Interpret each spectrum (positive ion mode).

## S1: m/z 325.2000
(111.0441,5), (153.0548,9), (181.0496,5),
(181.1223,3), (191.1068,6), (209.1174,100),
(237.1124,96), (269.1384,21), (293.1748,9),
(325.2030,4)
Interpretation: Mass differences fit C4H8 to 269.1384. Likely formula C18H28O5 ([M+H]+, ion C18H29O5+). RT 10.1 min.

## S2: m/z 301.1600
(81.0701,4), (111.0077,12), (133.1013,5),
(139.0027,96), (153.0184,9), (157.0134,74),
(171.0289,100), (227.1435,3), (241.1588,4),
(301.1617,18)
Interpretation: Small ions: 111.0077 C5H3O3+. No formula scored well. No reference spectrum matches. RT 10.1 min.

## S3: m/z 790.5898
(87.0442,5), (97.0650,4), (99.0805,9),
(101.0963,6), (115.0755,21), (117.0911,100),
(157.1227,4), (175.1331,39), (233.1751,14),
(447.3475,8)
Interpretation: Fragments: 233.1751 C12H25O4+, 175.1331 C9H19O3+, 117.0911 C6H13O2+, 115.0755 C6H11O2+, 101.0963 C6H13O+, 99.0805 C6H11O+. [M+NH4]+ of C39H80O14, probably CC(O)COC(C)COC(C)COC(C)COC(C)COC(C)COC(C)COC(C)COC(C)COC(C)COC(C)COC(C)COC(C)CO. Class: Organooxygen compounds. RT 10.1 min.
Chance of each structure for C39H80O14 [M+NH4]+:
CC(O)COC(C)COC(C)COC(C)COC(C)COC(C)COC(C)COC(C)COC(C)COC(C)COC(C)COC(C)COC(C)CO: 0.76
none of these: 0.24

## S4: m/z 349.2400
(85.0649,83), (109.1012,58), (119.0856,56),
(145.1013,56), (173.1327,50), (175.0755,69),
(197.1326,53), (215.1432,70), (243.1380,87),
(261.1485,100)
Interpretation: Peaks explained: 261.1485 C16H21O3+, 85.0649 C5H9O+. Tentative composition C21H33O4+. RT 10.1 min.

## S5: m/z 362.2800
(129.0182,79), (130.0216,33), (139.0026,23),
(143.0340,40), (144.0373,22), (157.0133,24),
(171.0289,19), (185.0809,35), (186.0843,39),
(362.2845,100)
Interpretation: Small ions: 157.0133 C6H5O5+, 143.0340 C6H7O4+, 129.0182 C5H5O4+. No formula scored well. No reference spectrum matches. RT 10.2 min.

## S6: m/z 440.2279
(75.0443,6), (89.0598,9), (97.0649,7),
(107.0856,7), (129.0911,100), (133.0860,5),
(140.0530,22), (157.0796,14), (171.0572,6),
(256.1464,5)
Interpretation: Tentative composition C22H34NO8+. Another ion of the same compound would help confirm this. RT 10.3 min.

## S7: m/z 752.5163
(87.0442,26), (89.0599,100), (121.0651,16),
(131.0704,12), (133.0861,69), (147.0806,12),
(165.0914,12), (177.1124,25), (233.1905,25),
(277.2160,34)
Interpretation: Main product ions: 277.2160 C18H29O2+, 133.0861 C6H13O3+, 89.0599 C4H9O2+. Tentatively CC(C)(C)CC(C)(C)c1ccc(OCCOCCOCCOCCOCCOCCOCCOCCOCCOCCOCCOCCO)cc1 (C38H70O13, [M+NH4]+). Class: Benzene and substituted derivatives. RT 10.3 min.
Chance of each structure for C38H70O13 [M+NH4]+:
CC(C)(C)CC(C)(C)c1ccc(OCCOCCOCCOCCOCCOCCOCCOCCOCCOCCOCCOCCO)cc1: 0.59
CCCCCCCCc1ccc(OCCOCCOCCOCCOCCOCCOCCOCCOCCOCCOCCOCCO)cc1: 0.08
none of these: 0.33

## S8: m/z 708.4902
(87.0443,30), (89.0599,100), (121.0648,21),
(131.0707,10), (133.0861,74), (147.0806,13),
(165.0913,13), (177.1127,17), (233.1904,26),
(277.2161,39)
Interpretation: Assigned ions: 133.0861 C6H13O3+, 89.0599 C4H9O2+. Tentatively Octoxynol-11, CC(C)(C)CC(C)(C)c1ccc(OCCOCCOCCOCCOCCOCCOCCOCCOCCOCCOCCO)cc1 (C36H66O12, [M+NH4]+). RT 10.3 min.
Chance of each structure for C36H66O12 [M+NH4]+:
Octoxynol-11, CC(C)(C)CC(C)(C)c1ccc(OCCOCCOCCOCCOCCOCCOCCOCCOCCOCCOCCO)cc1: 0.58
CCCCCCCCc1ccc(OCCOCCOCCOCCOCCOCCOCCOCCOCCOCCOCCO)cc1: 0.08
none of these: 0.34

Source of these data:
Source given for the study: environmental samples
Instrument: Q Exactive
Material: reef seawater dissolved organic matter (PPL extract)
Extract: solid-phase extraction (PPL)
Setting: coral reef, Moorea
Data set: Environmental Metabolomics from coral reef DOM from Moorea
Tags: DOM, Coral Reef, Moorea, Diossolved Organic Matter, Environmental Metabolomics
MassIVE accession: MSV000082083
